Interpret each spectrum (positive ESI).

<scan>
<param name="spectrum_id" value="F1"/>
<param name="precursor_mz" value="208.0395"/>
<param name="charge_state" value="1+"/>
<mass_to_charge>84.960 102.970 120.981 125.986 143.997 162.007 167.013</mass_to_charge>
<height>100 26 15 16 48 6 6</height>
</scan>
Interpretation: Likely calcium adduct ion: CaC7H10N3O2+. Observed at 395 s.

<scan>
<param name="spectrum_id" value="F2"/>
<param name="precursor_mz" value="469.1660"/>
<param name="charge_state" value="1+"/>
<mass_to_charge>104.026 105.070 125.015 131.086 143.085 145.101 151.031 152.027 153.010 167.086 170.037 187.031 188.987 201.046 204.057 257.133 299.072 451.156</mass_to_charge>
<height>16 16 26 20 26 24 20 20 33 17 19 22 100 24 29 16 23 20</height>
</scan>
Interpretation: Likely calcium adduct ion: CaC17H35NO9S+. Observed at 400 s.

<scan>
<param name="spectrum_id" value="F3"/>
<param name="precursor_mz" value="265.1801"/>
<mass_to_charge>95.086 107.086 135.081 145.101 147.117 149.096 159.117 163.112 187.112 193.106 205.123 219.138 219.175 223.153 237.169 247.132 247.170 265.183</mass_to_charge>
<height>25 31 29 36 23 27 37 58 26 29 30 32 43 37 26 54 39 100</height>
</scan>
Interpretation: Mass differences fit H2O to 247.170, CH2O2 to 219.175, C2H6O to 219.138. Low-mass fragments fit 163.112 C11H15O+, 159.117 C12H15+, 149.096 C10H13O+, 147.117 C11H15+, 145.101 C11H13+, 135.081 C9H11O+, 107.086 C8H11+, 95.086 C7H11+. No confident formula. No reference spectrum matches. Observed at 402 s.

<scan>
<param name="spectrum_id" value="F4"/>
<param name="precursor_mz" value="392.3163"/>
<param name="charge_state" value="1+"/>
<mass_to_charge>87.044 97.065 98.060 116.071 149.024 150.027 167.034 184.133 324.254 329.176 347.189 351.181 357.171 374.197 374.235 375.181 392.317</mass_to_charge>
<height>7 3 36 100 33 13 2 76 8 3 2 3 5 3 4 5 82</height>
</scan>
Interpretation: Best ion formula, uncertain: C24H42NO3+. Observed at 403 s.
Fragment ions: 87.044 = C4H7O2+ | 98.060 = C5H8NO+ | 116.071 = C5H10NO2+ | 149.024 = C8H5O3+ | 184.133 = C10H18NO2+ | 324.254 = C19H34NO3+ (C5H8 lost) | 392.317 = C24H42NO3+ (precursor)

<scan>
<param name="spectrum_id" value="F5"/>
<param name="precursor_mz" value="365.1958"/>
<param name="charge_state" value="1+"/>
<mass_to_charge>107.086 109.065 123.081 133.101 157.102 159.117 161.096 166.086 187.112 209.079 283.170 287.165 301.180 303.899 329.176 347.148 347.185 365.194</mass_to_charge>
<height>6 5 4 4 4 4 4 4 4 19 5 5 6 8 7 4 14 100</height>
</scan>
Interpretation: Best ion formula, uncertain: C20H29O6+. Observed at 404 s.
Fragment ions: 107.086 = C8H11+ | 109.065 = C7H9O+ | 123.081 = C8H11O+ | 133.101 = C10H13+ | 157.102 = C12H13+ | 159.117 = C12H15+ | 161.096 = C11H13O+ | 187.112 = C13H15O+ | 283.170 = C19H23O2+ (CH6O4 lost) | 287.165 = C18H23O3+ (C2H6O3 lost) | 301.180 = C19H25O3+ (CH2O2 + H2O lost) | 329.176 = C20H25O4+ (2 H2O lost) | 347.185 = C20H27O5+ (H2O lost) | 365.194 = C20H29O6+ (precursor)

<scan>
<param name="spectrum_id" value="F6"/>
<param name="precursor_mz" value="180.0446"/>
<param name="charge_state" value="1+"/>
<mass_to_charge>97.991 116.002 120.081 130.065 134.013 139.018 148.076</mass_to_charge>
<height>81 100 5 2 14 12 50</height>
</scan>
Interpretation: Likely calcium adduct ion: CaC6H10N3O+. Observed at 404 s.

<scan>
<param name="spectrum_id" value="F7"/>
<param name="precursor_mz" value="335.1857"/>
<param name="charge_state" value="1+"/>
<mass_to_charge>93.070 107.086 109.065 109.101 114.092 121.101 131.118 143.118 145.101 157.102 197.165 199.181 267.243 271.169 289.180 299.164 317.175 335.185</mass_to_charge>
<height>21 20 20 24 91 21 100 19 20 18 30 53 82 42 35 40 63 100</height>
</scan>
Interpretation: Best ion formula, uncertain: C19H27O5+. Observed at 404 s.
Fragment ions: 93.070 = C7H9+ | 107.086 = C8H11+ | 109.065 = C7H9O+ | 109.101 = C8H13+ | 121.101 = C9H13+ | 145.101 = C11H13+ | 157.102 = C12H13+ | 271.169 = C18H23O2+ (CH2O2 + H2O lost) | 289.180 = C18H25O3+ (CH2O2 lost) | 299.164 = C19H23O3+ (2 H2O lost) | 317.175 = C19H25O4+ (H2O lost) | 335.185 = C19H27O5+ (precursor)

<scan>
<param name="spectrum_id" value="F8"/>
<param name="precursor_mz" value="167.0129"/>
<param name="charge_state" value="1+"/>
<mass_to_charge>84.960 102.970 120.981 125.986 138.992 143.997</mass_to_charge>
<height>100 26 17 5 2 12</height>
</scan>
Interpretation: Reads as inorganic or metal-containing ion. Observed at 405 s.

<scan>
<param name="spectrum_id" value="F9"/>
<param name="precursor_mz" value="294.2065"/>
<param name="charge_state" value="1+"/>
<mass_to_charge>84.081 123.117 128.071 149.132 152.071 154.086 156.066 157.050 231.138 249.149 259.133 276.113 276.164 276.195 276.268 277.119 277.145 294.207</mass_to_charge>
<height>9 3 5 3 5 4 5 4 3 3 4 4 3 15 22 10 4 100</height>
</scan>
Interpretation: Best ion formula, uncertain: C17H28NO3+. Observed at 409 s.
Fragment ions: 84.081 = C5H10N+ | 123.117 = C9H15+ | 128.071 = C6H10NO2+ | 149.132 = C11H17+ | 152.071 = C8H10NO2+ | 154.086 = C8H12NO2+ | 156.066 = C7H10NO3+ | 231.138 = C15H19O2+ (C2H9NO lost) | 249.149 = C15H21O3+ (C2H7N lost) | 276.195 = C17H26NO2+ (H2O lost) | 294.207 = C17H28NO3+ (precursor)

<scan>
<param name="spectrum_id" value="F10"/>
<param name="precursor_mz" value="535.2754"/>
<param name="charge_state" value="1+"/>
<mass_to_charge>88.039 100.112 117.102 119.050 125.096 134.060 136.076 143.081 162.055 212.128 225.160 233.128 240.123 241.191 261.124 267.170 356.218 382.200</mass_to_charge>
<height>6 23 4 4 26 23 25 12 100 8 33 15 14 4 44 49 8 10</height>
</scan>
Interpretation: Low-mass fragments fit 143.081 C6H11N2O2+, 136.076 C8H10NO+, 125.096 C8H13O+, 100.112 C6H14N+, 88.039 C3H6NO2+. No confident formula. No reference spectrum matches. Observed at 412 s.

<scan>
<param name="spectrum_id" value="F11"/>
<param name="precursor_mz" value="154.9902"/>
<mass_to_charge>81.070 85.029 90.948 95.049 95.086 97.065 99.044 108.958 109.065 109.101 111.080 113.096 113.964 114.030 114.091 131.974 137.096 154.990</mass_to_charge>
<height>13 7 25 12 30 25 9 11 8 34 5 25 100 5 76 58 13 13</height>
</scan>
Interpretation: Likely iron adduct ion: FeC4H7N2O+. Observed at 415 s.

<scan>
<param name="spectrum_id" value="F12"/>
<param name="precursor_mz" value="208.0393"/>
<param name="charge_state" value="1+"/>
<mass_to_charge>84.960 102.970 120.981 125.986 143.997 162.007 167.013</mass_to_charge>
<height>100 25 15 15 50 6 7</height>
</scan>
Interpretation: Likely calcium adduct ion: CaC7H10N3O2+. Observed at 418 s.

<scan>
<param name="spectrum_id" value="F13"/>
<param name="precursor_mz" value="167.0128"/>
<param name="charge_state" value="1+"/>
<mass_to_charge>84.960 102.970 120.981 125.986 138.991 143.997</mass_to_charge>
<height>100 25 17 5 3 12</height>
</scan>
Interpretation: Reads as inorganic or metal-containing ion. Observed at 427 s.

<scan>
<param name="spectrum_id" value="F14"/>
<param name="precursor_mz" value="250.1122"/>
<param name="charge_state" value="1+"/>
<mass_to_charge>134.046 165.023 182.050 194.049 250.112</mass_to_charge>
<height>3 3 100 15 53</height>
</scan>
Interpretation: Tentatively N-(3-methylbut-2-enyl)-2-methylsulfanyl-7H-purin-6-amine, CSc1nc(NCC=C(C)C)c2[nH]cnc2n1 (C11H15N5S, [M+H]+). Observed at 431 s.
Fragment ions: 182.050 = C6H8N5S+ (C5H8 lost) | 194.049 = C7H8N5S+ (C4H8 lost) | 250.112 = C11H16N5S+ (precursor)
Candidates for C11H15N5S [M+H]+, with the chance of each: N-(3-methylbut-2-enyl)-2-methylsulfanyl-7H-purin-6-amine, CSc1nc(NCC=C(C)C)c2[nH]cnc2n1: 61% | other: 39%

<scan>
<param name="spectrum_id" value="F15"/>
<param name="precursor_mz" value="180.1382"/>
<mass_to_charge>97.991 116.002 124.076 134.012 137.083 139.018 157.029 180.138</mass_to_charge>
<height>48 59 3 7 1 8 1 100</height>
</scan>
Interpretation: The ion is C11H18NO+. This ion alone may not settle the call. Much of the strong signal is not assigned to this ion. Observed at 432 s.

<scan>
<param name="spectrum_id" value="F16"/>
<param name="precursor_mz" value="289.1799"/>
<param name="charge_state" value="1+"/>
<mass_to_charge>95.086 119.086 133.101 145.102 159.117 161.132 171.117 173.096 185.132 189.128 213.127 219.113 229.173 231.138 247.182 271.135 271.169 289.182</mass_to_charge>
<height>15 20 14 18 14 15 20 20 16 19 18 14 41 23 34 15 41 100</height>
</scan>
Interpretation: Mass differences fit H2O to 271.169. Low-mass fragments fit 171.117 C13H15+, 161.132 C12H17+, 159.117 C12H15+, 145.102 C11H13+, 133.101 C10H13+, 119.086 C9H11+, 95.086 C7H11+. No confident formula. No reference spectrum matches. Observed at 433 s.

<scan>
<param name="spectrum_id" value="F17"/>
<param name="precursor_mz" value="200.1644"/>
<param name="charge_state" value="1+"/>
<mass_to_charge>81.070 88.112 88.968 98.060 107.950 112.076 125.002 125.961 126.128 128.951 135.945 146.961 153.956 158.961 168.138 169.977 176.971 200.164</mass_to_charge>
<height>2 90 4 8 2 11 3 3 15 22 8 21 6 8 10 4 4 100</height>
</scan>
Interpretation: C11H22NO2+; most likely C11H21NO2 as [M+H]+. No structure assigned. A better scan would help confirm this. Observed at 438 s.
Fragment ions: 88.112 = C5H14N+ | 98.060 = C5H8NO+ | 112.076 = C6H10NO+ (C5H12O lost) | 126.128 = C8H16N+ (C3H6O2 lost) | 168.138 = C10H18NO+ (CH4O lost) | 200.164 = C11H22NO2+ (precursor)

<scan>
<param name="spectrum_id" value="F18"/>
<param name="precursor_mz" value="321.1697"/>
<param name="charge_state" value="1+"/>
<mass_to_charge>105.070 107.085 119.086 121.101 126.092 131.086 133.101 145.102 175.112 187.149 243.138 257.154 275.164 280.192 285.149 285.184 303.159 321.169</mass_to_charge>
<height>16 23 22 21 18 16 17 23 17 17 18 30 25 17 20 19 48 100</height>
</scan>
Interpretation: C18H25O5+; most likely C18H24O5 as [M+H]+. No structure assigned. Observed at 440 s.
Fragment ions: 105.070 = C8H9+ | 107.085 = C8H11+ | 119.086 = C9H11+ | 121.101 = C9H13+ | 131.086 = C10H11+ | 133.101 = C10H13+ | 145.102 = C11H13+ | 175.112 = C12H15O+ | 187.149 = C14H19+ | 243.138 = C16H19O2+ (C2H6O3 lost) | 257.154 = C17H21O2+ (CH2O2 + H2O lost) | 275.164 = C17H23O3+ (CH2O2 lost) | 285.149 = C18H21O3+ (2 H2O lost) | 303.159 = C18H23O4+ (H2O lost) | 321.169 = C18H25O5+ (precursor)

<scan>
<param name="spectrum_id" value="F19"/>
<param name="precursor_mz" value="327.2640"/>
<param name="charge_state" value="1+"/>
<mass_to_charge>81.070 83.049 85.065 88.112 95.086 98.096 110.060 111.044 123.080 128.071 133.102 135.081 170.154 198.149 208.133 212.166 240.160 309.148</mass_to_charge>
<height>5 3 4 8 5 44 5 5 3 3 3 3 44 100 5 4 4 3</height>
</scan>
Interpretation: C18H35N2O3+; most likely C18H34N2O3 as [M+H]+. No structure assigned. Observed at 446 s.
Fragment ions: 81.070 = C6H9+ | 88.112 = C5H14N+ | 95.086 = C7H11+ | 98.096 = C6H12N+ | 110.060 = C6H8NO+ | 111.044 = C6H7O2+ | 170.154 = C10H20NO+ | 198.149 = C11H20NO2+ | 240.160 = C13H22NO3+ (C5H13N lost)

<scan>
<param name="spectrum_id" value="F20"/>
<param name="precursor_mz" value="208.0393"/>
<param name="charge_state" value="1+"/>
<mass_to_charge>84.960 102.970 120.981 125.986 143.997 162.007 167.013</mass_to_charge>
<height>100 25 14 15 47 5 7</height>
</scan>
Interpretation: Likely calcium adduct ion: CaC7H10N3O2+. Observed at 452 s.

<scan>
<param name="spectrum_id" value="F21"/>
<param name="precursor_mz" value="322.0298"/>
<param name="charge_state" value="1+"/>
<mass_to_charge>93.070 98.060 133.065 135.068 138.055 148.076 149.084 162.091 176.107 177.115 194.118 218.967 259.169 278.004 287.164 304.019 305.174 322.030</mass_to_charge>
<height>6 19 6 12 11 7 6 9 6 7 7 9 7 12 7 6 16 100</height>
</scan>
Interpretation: Mass differences fit H2O to 304.019. Low-mass fragments fit 98.060 C5H8NO+, 93.070 C7H9+. No confident formula. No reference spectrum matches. Observed at 456 s.

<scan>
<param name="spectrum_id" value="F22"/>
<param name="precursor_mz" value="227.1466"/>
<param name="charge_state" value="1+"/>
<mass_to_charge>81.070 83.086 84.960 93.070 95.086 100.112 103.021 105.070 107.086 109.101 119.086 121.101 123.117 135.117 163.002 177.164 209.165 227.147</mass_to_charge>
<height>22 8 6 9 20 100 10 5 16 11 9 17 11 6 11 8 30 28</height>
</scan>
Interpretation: Best ion formula, uncertain: C13H23OS+. The call may need more than this one scan. Observed at 467 s.

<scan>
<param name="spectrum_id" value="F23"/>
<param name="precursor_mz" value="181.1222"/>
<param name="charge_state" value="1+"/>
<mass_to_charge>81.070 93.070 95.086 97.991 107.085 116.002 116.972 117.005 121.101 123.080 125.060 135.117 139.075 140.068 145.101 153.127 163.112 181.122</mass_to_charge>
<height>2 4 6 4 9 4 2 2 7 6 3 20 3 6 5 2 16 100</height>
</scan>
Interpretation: Likely Dihydroactinidiolide, CC1(C)CCCC2(C)OC(=O)C=C12 (C11H16O2, [M+H]+). Likely class: Benzofurans. Observed at 471 s.
Fragment ions: 81.070 = C6H9+ | 93.070 = C7H9+ (C4H8O2 lost) | 95.086 = C7H11+ (C4H6O2 lost) | 107.085 = C8H11+ (C3H6O2 lost) | 121.101 = C9H13+ (C2H4O2 lost) | 123.080 = C8H11O+ (C3H6O lost) | 125.060 = C7H9O2+ (C4H8 lost) | 135.117 = C10H15+ (CH2O2 lost) | 139.075 = C8H11O2+ (C3H6 lost) | 145.101 = C11H13+ (2 H2O lost) | 153.127 = C10H17O+ (CO lost) | 163.112 = C11H15O+ (H2O lost) | 181.122 = C11H17O2+ (precursor)
Candidates for C11H16O2 [M+H]+, with the chance of each: Dihydroactinidiolide, CC1(C)CCCC2(C)OC(=O)C=C12: 81% | other: 19%

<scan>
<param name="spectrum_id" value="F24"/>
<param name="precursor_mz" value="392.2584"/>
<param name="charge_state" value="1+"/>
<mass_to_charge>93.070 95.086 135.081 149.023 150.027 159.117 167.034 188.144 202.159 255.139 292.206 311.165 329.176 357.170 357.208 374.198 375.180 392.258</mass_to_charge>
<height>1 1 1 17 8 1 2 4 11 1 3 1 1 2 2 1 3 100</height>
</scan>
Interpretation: Low-mass fragments fit 159.117 C12H15+, 95.086 C7H11+, 93.070 C7H9+. No confident formula. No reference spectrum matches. Observed at 472 s.

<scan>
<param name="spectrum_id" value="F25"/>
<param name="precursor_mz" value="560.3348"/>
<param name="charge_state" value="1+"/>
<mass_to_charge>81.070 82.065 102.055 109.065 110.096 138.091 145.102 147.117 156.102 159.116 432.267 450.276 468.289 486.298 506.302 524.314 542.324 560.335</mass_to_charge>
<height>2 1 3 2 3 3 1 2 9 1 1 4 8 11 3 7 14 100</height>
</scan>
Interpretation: Mass differences fit H2O to 542.324, 2 H2O to 524.314, 3 H2O to 506.302. Formula candidates: C28H51NO8P+ (score 0.90, explains 97%); C33H47NNaO5+ (score 0.09, explains 94%). Top candidate: [M+H]+ of C28H50NO8P. If C28H51NO8P+: main product ions: 542.324 C28H49NO7P+, 524.314 C28H47NO6P+, 506.302 C28H45NO5P+, 486.298 C25H45NO6P+, 468.289 C25H43NO5P+, 450.276 C25H41NO4P+, 432.267 C25H39NO3P+, 159.116 C12H15+, 156.102 C8H14NO2+, 147.117 C11H15+, 145.102 C11H13+, 138.091 C8H12NO+, 110.096 C7H12N+, 109.065 C7H9O+, 102.055 C4H8NO2+, 82.065 C5H8N+, 81.070 C6H9+. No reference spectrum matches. Observed at 472 s.

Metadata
Source given for the study: environmental samples
Mass spectrometer: Q Exactive
Study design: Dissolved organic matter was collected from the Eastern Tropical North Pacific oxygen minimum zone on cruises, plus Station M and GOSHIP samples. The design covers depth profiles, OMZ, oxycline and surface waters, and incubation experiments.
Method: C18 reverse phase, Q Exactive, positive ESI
Extract: solid phase extraction (PPL), methanol
Material: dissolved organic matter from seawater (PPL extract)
Dataset: Lab ETNP 2017 and 2018
Accession: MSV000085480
